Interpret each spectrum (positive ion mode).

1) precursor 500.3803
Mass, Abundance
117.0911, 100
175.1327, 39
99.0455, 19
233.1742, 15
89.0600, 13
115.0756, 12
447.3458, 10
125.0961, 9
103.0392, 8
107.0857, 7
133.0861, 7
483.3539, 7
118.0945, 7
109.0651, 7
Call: Tentatively PPG (8), CC(O)COC(C)COC(C)COC(C)COC(C)COC(C)COC(C)COC(C)CO or a related isomer (C24H50O9, [M+NH4]+). Estimated probability 0.57. Observed at 235 s.
Fragment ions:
- 483.3539: C24H51O9+ loss of NH3
- 233.1742: C12H25O4+
- 175.1327: C9H19O3+
- 133.0861: C6H13O3+
- 125.0961: C8H13O+
- 117.0911: C6H13O2+
- 115.0756: C6H11O2+
- 109.0651: C7H9O+
- 107.0857: C8H11+
- 103.0392: C4H7O3+
- 89.0600: C4H9O2+
Candidates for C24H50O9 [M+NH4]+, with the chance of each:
- PPG (8), CC(O)COC(C)COC(C)COC(C)COC(C)COC(C)COC(C)COC(C)CO 0.22
- CC(O)COC(C)COC(C)COC(C)COCC(C)OCC(C)OCC(C)OCC(C)O 0.04
- OCCCOCCCOCCCOCCCOCCCOCCCOCCCOCCCO 0.03
- not listed 0.71

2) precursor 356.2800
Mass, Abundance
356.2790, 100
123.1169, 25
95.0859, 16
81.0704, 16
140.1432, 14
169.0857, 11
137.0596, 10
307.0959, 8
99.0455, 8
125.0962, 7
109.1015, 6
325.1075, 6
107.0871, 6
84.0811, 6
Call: Ion formula probably C20H38NO4+. A better scan would help confirm this. Estimated probability 0.83. Observed at 236 s.
Fragment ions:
- 356.2790: C20H38NO4+ (precursor)
- 169.0857: C9H13O3+
- 137.0596: C8H9O2+
- 125.0962: C8H13O+
- 123.1169: C9H15+
- 109.1015: C8H13+
- 95.0859: C7H11+
- 81.0704: C6H9+

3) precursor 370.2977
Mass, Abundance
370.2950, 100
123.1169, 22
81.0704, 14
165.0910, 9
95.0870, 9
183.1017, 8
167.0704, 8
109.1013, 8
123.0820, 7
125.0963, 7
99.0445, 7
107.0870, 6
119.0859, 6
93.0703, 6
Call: By mass alone: 125.0963 C8H13O+, 123.1169 C9H15+, 119.0859 C9H11+, 109.1013 C8H13+, 99.0445 C5H7O2+, 93.0703 C7H9+, 81.0704 C6H9+. Observed at 236 s.

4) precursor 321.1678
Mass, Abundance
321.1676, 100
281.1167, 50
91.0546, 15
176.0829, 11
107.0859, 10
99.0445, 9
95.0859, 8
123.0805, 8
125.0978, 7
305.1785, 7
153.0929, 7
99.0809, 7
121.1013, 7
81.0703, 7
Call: Ion formula probably C16H26NaO5+. Another ion of the same compound would help confirm this. Observed at 237 s.

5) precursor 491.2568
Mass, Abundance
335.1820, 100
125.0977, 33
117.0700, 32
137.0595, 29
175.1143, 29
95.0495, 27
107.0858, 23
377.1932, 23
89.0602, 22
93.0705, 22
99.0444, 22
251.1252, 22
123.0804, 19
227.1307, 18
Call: By mass alone: 123.0804 C8H11O+, 117.0700 C9H9+, 107.0858 C8H11+, 99.0444 C5H7O2+, 95.0495 C6H7O+, 93.0705 C7H9+, 89.0602 C4H9O2+. Often a marker: 89.0602 (polyethylene glycol unit); isomers are possible. Observed at 237 s.

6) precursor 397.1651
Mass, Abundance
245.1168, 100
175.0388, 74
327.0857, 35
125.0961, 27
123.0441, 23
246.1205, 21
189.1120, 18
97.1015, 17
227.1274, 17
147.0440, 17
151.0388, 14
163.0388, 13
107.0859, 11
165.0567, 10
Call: Ion formula probably C23H25O6+. Estimated probability 0.56. Observed at 238 s.
Fragment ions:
- 327.0857: C18H15O6+ loss of C5H10
- 245.1168: C15H17O3+
- 227.1274: C12H19O4+
- 189.1120: C9H17O4+
- 175.0388: C10H7O3+
- 163.0388: C9H7O3+
- 151.0388: C8H7O3+
- 147.0440: C9H7O2+
- 125.0961: C8H13O+
- 123.0441: C7H7O2+
- 107.0859: C8H11+
- 97.1015: C7H13+

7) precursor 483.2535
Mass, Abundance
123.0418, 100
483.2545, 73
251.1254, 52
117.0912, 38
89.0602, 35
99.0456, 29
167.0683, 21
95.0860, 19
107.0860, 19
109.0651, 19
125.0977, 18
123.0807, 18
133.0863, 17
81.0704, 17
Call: Ion formula probably C23H40NaO9+. Another ion of the same compound would help confirm this. Estimated probability 0.51. Observed at 238 s.
Fragment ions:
- 483.2545: C23H40NaO9+ (precursor)
- 251.1254: C12H20NaO4+
- 167.0683: C7H12NaO3+
- 133.0863: C6H13O3+
- 123.0807: C8H11O+
- 123.0418: C5H8NaO2+
- 117.0912: C6H13O2+
- 109.0651: C7H9O+
- 107.0860: C8H11+
- 95.0860: C7H11+
- 89.0602: C4H9O2+
- 81.0704: C6H9+

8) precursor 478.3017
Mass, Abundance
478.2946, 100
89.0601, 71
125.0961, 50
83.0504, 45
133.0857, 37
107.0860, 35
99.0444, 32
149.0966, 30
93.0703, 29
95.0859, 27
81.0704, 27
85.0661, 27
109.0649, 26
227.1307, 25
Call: By mass alone: 149.0966 C10H13O+, 125.0961 C8H13O+, 109.0649 C7H9O+, 107.0860 C8H11+, 99.0444 C5H7O2+, 95.0859 C7H11+, 93.0703 C7H9+, 89.0601 C4H9O2+, 81.0704 C6H9+. Often a marker: 89.0601 (polyethylene glycol unit); isomers are possible. Observed at 240 s.

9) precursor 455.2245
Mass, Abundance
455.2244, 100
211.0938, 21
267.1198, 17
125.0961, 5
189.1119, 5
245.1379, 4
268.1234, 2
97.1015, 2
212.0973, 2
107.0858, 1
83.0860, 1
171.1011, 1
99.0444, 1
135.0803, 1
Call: Ion formula probably C21H36NaO9+. Observed at 240 s.
Fragment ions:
- 455.2244: C21H36NaO9+ (precursor)
- 267.1198: C12H20NaO5+
- 245.1379: C12H21O5+
- 211.0938: C9H16NaO4+
- 189.1119: C9H17O4+
- 171.1011: C9H15O3+
- 135.0803: C9H11O+
- 125.0961: C8H13O+
- 107.0858: C8H11+
- 99.0444: C5H7O2+
- 97.1015: C7H13+
- 83.0860: C6H11+

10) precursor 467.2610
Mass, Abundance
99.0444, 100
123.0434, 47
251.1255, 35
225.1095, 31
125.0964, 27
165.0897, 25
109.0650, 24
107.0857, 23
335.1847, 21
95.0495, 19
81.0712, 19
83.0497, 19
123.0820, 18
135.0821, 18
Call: By mass alone: 125.0964 C8H13O+, 109.0650 C7H9O+, 107.0857 C8H11+, 99.0444 C5H7O2+, 95.0495 C6H7O+, 83.0497 C5H7O+. Observed at 241 s.

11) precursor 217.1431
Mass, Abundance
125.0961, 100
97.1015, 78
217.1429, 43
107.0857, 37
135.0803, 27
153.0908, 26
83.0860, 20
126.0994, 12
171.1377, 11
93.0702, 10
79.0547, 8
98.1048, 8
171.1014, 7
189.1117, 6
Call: [M+H]+ of C11H20O4; best candidate, uncertain: azelaic acid monoethyl ester, CCOC(=O)CCCCCCCC(=O)O. Estimated probability 0.55. Observed at 241 s.
Fragment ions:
- 217.1429: C11H21O4+ (precursor)
- 189.1117: C9H17O4+ loss of C2H4
- 171.1377: C10H19O2+ loss of CH2O2
- 171.1014: C9H15O3+ loss of C2H6O
- 153.0908: C9H13O2+ loss of C2H8O2
- 135.0803: C9H11O+ loss of C2H10O3
- 125.0961: C8H13O+ loss of C3H8O3
- 107.0857: C8H11+
- 97.1015: C7H13+
- 93.0702: C7H9+
- 83.0860: C6H11+
- 79.0547: C6H7+
Candidates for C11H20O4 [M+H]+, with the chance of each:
- azelaic acid monoethyl ester, CCOC(=O)CCCCCCCC(=O)O 0.55
- Undecanedioic acid, O=C(O)CCCCCCCCCC(=O)O 0.03
- not listed 0.42

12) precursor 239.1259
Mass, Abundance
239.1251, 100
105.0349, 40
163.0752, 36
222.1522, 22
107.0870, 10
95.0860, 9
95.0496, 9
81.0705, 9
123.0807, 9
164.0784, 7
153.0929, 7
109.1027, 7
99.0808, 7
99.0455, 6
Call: Ion formula C11H20NaO4+; adduct and structure open. Another ion of the same compound would help confirm this. Observed at 241 s.

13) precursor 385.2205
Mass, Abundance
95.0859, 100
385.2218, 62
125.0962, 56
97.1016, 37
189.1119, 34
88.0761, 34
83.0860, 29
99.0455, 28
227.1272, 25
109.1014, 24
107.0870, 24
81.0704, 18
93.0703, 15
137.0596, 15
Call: Ion formula probably C20H33O7+. Another ion of the same compound would help confirm this. Estimated probability 0.68. Observed at 241 s.
Fragment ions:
- 385.2218: C20H33O7+ (precursor)
- 227.1272: C12H19O4+
- 189.1119: C9H17O4+
- 137.0596: C8H9O2+
- 125.0962: C8H13O+
- 109.1014: C8H13+
- 97.1016: C7H13+
- 95.0859: C7H11+
- 93.0703: C7H9+
- 83.0860: C6H11+
- 81.0704: C6H9+

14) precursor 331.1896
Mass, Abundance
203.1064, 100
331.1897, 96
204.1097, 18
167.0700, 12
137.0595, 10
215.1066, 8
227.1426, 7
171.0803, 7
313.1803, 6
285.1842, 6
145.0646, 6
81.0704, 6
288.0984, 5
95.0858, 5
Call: Tentatively 15-Hydroxy-7-oxodehydroabietic acid, CC(C)(O)c1ccc2c(c1)C(=O)CC1C(C)(C(=O)O)CCCC21C or a related isomer (C20H26O4, [M+H]+). Estimated probability 0.54. Observed at 242 s.
Fragment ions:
- 331.1897: C20H27O4+ (precursor)
- 313.1803: C20H25O3+ loss of H2O
- 285.1842: C19H25O2+ loss of CH2O2
- 227.1426: C16H19O+
- 215.1066: C14H15O2+
- 203.1064: C13H15O2+
- 171.0803: C12H11O+
- 167.0700: C9H11O3+
- 145.0646: C10H9O+
- 137.0595: C8H9O2+
- 95.0858: C7H11+
- 81.0704: C6H9+
Candidates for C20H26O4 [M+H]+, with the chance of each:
- 15-Hydroxy-7-oxodehydroabietic acid, CC(C)(O)c1ccc2c(c1)C(=O)CC1C(C)(C(=O)O)CCCC21C 0.20
- not listed 0.80

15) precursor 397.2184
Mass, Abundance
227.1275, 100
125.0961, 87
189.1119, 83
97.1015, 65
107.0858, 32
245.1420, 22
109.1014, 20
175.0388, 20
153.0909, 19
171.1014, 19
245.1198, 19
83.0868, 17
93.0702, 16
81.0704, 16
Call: By mass alone: 125.0961 C8H13O+, 109.1014 C8H13+, 107.0858 C8H11+, 97.1015 C7H13+, 93.0702 C7H9+, 81.0704 C6H9+. Formula candidates: C19H34NaO7+, score 0.11. Observed at 242 s.

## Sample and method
Listed for the study as a whole: Homo sapiens, environmental samples
Acquired on: Orbitrap (Q-Exactive)
Preparation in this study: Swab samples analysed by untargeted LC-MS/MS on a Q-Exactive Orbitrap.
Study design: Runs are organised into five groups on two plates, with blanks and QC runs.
Material: swab
